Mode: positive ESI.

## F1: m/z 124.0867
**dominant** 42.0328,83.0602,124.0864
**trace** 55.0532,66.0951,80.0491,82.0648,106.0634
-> The ion is C6H10N3+. This scan alone may not settle the call. Confidence 0.98. Retention 936 s.
Peak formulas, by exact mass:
- 124.0864: precursor
- 83.0602: C4H7N2+
- 82.0648: C5H8N+
- 55.0532: C4H7+
- 42.0328: C2H4N+

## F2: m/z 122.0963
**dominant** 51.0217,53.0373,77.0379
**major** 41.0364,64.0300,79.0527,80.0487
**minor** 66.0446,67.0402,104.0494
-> The ion is C8H12N+. This scan alone may not settle the call. Retention 937 s.

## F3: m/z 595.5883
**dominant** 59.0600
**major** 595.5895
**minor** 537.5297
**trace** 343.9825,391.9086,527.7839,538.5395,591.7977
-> Reads as inorganic or metal-containing ion. Confidence 0.65. Retention 944 s.

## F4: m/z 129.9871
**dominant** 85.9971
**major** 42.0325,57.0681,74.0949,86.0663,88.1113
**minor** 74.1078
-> Mass differences fit CO2 to 85.9971. No formula scored well. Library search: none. Retention 954 s.

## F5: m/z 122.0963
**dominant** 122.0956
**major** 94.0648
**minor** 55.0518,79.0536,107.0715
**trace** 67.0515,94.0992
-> Likely formula C8H11N ([M+H]+, ion C8H12N+). Likely class: Pyridines and derivatives. This scan alone may not settle the call. Confidence 0.92. Retention 987 s.
Ranked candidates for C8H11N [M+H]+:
- 46% 2,4,6-Trimethylpyridine, Cc1cc(C)nc(C)c1
- 6% 2,3,6-trimethylpyridine, Cc1ccc(C)c(C)n1
- 48% something else
Peak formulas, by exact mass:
- 122.0956: precursor
- 94.0648: C6H8N+
- 79.0536: C6H7+

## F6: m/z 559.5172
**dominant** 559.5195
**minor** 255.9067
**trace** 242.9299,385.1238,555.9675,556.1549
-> Reads as inorganic or metal-containing ion. Confidence 0.65. Retention 995 s.

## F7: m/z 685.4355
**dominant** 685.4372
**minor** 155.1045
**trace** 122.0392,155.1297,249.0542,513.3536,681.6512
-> The ion is C42H63NaO4P+. Another ion of the same compound would help confirm this. Retention 1006 s.

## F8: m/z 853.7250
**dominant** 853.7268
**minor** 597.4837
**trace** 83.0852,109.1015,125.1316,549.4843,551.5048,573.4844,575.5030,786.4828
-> Tentative composition C55H97O6+. Retention 1083 s.

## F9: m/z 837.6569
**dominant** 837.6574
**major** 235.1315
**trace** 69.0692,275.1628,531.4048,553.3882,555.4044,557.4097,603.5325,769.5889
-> Low-mass fragments fit 69.0692 C5H9+. No formula scored well. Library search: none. Retention 1091 s.

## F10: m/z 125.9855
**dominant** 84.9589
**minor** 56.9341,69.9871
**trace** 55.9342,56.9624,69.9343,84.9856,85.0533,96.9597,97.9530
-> Reads as inorganic or metal-containing ion. Confidence 0.80. Retention 1191 s.

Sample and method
Sample origin: Aspergillus section Flavi
MS platform: Agilent Quadrupole Time-of-Flight LC/MS
Preparation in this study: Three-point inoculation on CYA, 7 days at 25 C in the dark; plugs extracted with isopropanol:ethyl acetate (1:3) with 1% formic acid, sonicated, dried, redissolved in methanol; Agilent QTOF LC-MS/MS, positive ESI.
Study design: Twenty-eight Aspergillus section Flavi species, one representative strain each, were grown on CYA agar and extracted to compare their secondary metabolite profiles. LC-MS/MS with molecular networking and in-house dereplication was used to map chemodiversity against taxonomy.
Sample: time: 7 days; medium: Czapek yeast agar (CYA); extract: isopropanol:ethyl acetate (1:3) with 1% formic acid; material: agar culture plugs
Project: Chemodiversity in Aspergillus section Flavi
